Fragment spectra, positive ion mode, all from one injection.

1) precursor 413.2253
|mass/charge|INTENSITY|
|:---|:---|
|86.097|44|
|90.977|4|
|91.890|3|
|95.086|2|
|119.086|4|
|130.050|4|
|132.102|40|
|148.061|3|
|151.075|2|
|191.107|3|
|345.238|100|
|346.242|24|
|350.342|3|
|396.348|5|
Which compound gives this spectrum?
Low-mass fragments fit 132.102 C6H14NO2+, 86.097 C5H12N+. Commonly read as 86.097 (leucine or isoleucine immonium), though other structures fit. Formula: undetermined. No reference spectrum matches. Eluted at 360 s.

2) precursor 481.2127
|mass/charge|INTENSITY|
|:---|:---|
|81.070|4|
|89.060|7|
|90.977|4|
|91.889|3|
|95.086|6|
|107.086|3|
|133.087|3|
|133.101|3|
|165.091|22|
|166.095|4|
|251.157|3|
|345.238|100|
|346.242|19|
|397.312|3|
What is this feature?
Low-mass fragments fit 95.086 C7H11+, 89.060 C4H9O2+. Formula: undetermined. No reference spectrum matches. Eluted at 361 s.

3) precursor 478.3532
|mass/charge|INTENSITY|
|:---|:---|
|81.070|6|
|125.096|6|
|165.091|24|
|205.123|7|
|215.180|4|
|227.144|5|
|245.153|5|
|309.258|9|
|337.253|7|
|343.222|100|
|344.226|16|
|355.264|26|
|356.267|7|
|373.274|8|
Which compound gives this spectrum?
Tentative composition C28H48NO5+. A better scan would help confirm this. Much of the strong signal is not assigned to this ion. Eluted at 363 s.

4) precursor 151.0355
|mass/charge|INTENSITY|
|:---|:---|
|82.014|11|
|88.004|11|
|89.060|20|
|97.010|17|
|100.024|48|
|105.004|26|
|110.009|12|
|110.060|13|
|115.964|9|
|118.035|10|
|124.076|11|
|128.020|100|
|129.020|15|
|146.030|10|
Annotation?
Reads as magnesium adduct ion (MgC5H7N2O2+). Eluted at 364 s.

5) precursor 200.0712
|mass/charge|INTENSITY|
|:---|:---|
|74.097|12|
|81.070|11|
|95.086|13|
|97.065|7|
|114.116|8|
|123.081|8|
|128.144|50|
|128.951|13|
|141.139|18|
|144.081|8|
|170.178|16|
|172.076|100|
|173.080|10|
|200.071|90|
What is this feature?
Tentative composition C12H10NO2+. This spectrum alone may not be enough to confirm it. Eluted at 364 s.

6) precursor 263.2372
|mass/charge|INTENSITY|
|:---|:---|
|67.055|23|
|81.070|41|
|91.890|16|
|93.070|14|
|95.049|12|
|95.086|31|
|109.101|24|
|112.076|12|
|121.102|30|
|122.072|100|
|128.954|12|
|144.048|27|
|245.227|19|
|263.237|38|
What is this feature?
The ion is C18H31O+. Eluted at 367 s.
Annotated peaks: 67.055 C5H7+ | 81.070 C6H9+ | 93.070 C7H9+ | 95.049 C6H7O+ | 95.086 C7H11+ | 109.101 C8H13+ | 121.102 C9H13+ | 245.227 C18H29+ | 263.237 precursor

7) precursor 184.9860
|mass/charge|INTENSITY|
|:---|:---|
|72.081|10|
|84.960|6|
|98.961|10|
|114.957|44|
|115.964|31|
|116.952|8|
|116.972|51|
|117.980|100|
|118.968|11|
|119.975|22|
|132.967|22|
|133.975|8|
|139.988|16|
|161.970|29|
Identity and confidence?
Likely inorganic or metal-containing ion. A better scan would help confirm this. Eluted at 369 s.

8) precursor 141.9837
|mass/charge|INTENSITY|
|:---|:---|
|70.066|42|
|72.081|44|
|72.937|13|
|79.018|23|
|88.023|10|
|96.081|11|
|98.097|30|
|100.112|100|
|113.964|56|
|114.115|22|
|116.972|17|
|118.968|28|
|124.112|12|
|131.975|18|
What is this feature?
Low-mass fragments fit 79.018 C5H3O+. Formula: undetermined. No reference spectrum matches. Eluted at 369 s.

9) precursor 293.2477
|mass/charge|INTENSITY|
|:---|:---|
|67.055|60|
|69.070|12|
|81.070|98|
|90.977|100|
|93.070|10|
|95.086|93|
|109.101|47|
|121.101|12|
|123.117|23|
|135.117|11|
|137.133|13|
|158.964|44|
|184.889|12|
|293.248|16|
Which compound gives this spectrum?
The ion is C19H33O2+. Eluted at 371 s.
Annotated peaks: 67.055 C5H7+ | 69.070 C5H9+ | 81.070 C6H9+ | 93.070 C7H9+ | 95.086 C7H11+ | 109.101 C8H13+ | 121.101 C9H13+ | 123.117 C9H15+ | 135.117 C10H15+ | 137.133 C10H17+ | 293.248 precursor

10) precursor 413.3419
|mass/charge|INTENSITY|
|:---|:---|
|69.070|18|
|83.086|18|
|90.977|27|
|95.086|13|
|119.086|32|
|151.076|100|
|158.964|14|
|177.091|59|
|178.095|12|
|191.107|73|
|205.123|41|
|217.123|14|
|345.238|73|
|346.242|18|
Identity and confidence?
C28H45O2+; most likely C28H44O2 as [M+H]+. No structure assigned. Likely class: Prenol lipids. Eluted at 371 s.
Annotated peaks: 69.070 C5H9+ | 83.086 C6H11+ | 95.086 C7H11+ | 119.086 C9H11+ | 151.076 C9H11O2+ | 177.091 C11H13O2+ | 191.107 C12H15O2+ | 205.123 C13H17O2+ | 217.123 C14H17O2+
Possible structures for C28H44O2 [M+H]+ (probability): 0.14 CC(C)=CCCC(C)CCCC(C)=CCCC1(C)CCc2cc(O)c(C)c(C)c2O1 | 0.09 CC(=CCCC1(C)CCc2c(C)c(O)cc(C)c2O1)CCC=C(C)CCCC(C)C | 0.03 COc1cc(C)c2c(c1)CCC(C)(CCC=C(C)CCC=C(C)CCCC(C)C)O2 (in silico) | 0.74 not listed

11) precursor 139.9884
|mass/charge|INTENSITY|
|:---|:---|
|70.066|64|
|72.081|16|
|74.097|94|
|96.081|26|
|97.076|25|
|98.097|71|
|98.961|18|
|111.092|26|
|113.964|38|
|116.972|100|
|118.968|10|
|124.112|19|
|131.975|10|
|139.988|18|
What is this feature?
Likely inorganic or metal-containing ion. A better scan would help confirm this. Eluted at 372 s.

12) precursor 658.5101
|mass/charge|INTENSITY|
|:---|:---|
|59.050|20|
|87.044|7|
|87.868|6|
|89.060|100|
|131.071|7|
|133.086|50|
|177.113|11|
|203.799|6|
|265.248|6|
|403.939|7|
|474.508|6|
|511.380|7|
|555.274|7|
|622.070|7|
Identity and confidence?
C33H72NO11+; most likely C33H68O11 as [M+NH4]+. No structure assigned. Eluted at 372 s.
Annotated peaks: 59.050 C3H7O+ | 87.044 C4H7O2+ | 89.060 C4H9O2+ | 131.071 C6H11O3+ | 133.086 C6H13O3+ | 177.113 C8H17O4+
Possible structures for C33H68O11 [M+NH4]+ (probability): 0.22 C13-Alcohol-10-ethoxylate, CCCCCCCCCCCCCOCCOCCOCCOCCOCCOCCOCCOCCOCCOCCO | 0.20 CCCCCCCCCCCC(C)OCCOCCOCCOCCOCCOCCOCCOCCOCCOCCO | 0.05 CC(C)CCCCCCCCCCOCCOCCOCCOCCOCCOCCOCCOCCOCCOCCO | 0.53 not listed

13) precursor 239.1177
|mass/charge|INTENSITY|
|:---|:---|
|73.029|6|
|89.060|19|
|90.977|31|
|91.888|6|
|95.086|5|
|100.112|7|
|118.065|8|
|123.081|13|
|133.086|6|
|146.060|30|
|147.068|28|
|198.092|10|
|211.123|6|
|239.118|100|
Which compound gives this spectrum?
Tentative composition C15H15N2O+. This spectrum alone may not be enough to confirm it. Eluted at 373 s.
Annotated peaks: 95.086 C7H11+ | 118.065 C8H8N+ | 123.081 C8H11O+ | 146.060 C9H8NO+ | 147.068 C9H9NO+• | 198.092 C13H12NO+ | 211.123 C14H15N2+ | 239.118 precursor

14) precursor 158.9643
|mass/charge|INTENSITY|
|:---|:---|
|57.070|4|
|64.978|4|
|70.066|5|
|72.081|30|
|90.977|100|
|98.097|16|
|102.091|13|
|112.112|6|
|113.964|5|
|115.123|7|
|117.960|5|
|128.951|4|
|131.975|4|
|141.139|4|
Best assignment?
Formula: undetermined. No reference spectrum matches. Eluted at 373 s.

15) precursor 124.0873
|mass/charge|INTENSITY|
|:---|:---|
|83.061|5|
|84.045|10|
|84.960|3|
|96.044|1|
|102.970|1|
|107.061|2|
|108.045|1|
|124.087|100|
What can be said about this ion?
Tentative composition C6H10N3+. Eluted at 374 s.

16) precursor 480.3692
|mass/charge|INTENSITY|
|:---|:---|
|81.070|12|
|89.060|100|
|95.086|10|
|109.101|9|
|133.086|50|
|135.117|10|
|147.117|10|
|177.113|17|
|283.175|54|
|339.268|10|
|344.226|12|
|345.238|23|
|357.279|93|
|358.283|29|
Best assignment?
C28H50NO5+; most likely C28H46O5 as [M+NH4]+. No structure assigned. Eluted at 374 s.

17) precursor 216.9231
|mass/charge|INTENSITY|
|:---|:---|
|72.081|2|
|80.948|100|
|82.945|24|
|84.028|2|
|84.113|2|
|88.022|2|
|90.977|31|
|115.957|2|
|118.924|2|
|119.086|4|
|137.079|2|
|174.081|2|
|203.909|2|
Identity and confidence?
Reads as salt cluster ion (C2O2ClF3Na3+). Eluted at 375 s.

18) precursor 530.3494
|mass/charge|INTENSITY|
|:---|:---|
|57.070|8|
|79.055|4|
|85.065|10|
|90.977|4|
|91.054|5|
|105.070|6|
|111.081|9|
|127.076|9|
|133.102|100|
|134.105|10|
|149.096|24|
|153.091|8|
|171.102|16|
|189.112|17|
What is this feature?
C31H48NO6+; most likely C31H44O6 as [M+NH4]+. No structure assigned. Likely class: Benzene and substituted derivatives. Eluted at 376 s.
Annotated peaks: 57.070 C4H9+ | 79.055 C6H7+ | 85.065 C5H9O+ | 91.054 C7H7+ | 105.070 C8H9+ | 111.081 C7H11O+ | 127.076 C7H11O2+ | 133.102 C10H13+ | 149.096 C10H13O+ | 153.091 C9H13O2+ | 171.102 C9H15O3+ | 189.112 C9H17O4+

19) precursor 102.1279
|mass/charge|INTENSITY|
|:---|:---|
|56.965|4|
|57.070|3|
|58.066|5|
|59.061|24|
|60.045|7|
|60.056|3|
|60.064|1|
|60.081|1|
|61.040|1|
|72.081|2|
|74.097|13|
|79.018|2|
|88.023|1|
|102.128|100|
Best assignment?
The ion is C6H16N+. Eluted at 378 s.

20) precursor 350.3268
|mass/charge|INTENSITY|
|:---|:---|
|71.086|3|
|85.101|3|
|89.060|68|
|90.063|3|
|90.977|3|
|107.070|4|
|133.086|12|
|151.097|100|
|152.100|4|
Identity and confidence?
Tentatively 2-[2-(2-tridecoxyethoxy)ethoxy]ethanol, CCCCCCCCCCCCCOCCOCCOCCO or a related isomer (C19H40O4, [M+NH4]+). Eluted at 378 s.
Annotated peaks: 107.070 C4H11O3+ | 151.097 C6H15O4+
Possible structures for C19H40O4 [M+NH4]+ (probability): 0.50 2-[2-(2-tridecoxyethoxy)ethoxy]ethanol, CCCCCCCCCCCCCOCCOCCOCCO | 0.09 2-[2-(2-tridecan-2-yloxyethoxy)ethoxy]ethanol, CCCCCCCCCCCC(C)OCCOCCOCCO | 0.41 not listed

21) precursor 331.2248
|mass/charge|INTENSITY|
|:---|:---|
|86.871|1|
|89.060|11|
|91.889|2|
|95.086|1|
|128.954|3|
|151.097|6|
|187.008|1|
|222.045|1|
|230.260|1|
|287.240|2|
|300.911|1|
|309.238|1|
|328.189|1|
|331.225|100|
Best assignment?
Low-mass fragments fit 151.097 C6H15O4+, 95.086 C7H11+, 89.060 C4H9O2+. Commonly read as 89.060 (polyethylene glycol unit), though other structures fit. Formula: undetermined. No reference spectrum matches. Eluted at 380 s.

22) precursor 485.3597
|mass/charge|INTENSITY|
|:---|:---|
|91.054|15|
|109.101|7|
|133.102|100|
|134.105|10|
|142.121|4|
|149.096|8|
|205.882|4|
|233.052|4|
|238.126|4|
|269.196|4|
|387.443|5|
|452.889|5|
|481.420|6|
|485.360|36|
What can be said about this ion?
C29H50NaO4+; most likely C29H50O4 as [M+Na]+. No structure assigned. Likely class: Prenol lipids. Another ion of the same compound would help confirm this. Eluted at 382 s.
Annotated peaks: 91.054 C7H7+ | 109.101 C8H13+ | 133.102 C10H13+ | 149.096 C10H13O+ | 485.360 precursor

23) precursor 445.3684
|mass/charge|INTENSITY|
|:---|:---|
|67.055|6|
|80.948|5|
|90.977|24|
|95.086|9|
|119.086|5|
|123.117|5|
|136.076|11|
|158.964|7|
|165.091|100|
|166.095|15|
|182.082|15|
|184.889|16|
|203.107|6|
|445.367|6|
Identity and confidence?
Tentative composition C29H49O3+. Eluted at 384 s.
Annotated peaks: 67.055 C5H7+ | 95.086 C7H11+ | 119.086 C9H11+ | 123.117 C9H15+ | 165.091 C10H13O2+ | 203.107 C13H15O2+ | 445.367 precursor

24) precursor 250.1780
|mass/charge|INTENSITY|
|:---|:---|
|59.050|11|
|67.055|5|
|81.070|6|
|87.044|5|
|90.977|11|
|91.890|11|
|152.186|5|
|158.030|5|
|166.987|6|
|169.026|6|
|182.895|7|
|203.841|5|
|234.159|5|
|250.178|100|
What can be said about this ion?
The ion is C13H25NNaO2+. Another ion of the same compound would help confirm this. Eluted at 384 s.

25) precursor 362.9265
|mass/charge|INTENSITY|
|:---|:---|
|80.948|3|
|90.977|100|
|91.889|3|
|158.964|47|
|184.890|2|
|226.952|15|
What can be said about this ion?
Likely inorganic or metal-containing ion. Eluted at 387 s.

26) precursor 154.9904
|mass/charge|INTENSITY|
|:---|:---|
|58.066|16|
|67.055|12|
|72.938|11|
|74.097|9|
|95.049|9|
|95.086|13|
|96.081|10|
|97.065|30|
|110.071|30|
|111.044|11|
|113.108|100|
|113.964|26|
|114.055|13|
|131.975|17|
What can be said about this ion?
Likely inorganic or metal-containing ion. A better scan would help confirm this. Eluted at 388 s.

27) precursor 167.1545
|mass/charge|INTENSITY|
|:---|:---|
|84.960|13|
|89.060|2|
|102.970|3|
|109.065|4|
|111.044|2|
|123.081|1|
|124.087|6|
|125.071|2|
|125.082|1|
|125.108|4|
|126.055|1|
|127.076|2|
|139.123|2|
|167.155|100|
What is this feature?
Tentative composition C10H19N2+. This spectrum alone may not be enough to confirm it. Eluted at 389 s.

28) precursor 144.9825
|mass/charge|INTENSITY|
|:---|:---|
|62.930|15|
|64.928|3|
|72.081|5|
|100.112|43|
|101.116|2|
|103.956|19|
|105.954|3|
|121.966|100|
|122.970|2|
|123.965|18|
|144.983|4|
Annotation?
Likely inorganic or metal-containing ion. Eluted at 390 s.

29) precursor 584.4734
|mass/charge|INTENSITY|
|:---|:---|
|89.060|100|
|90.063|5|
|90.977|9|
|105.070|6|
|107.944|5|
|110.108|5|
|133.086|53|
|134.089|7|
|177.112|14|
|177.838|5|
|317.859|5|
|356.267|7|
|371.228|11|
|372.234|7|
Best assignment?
Tentative composition C30H66NO9+. A better scan would help confirm this. Eluted at 391 s.
Annotated peaks: 89.060 C4H9O2+ | 105.070 C8H9+ | 133.086 C6H13O3+ | 177.112 C8H17O4+ | 371.228 C16H35O9+
Possible structures for C30H62O9 [M+NH4]+ (probability): 0.20 CCCCCCCCCCCCCCOCCOCCOCCOCCOCCOCCOCCOCCO | 0.80 not listed

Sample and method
Organism: Homo sapiens
Mass spectrometer: Q Exactive
Preparation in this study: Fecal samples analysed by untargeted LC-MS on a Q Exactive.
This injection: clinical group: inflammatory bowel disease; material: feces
Dataset: IBD Stool Samples Metabolomics
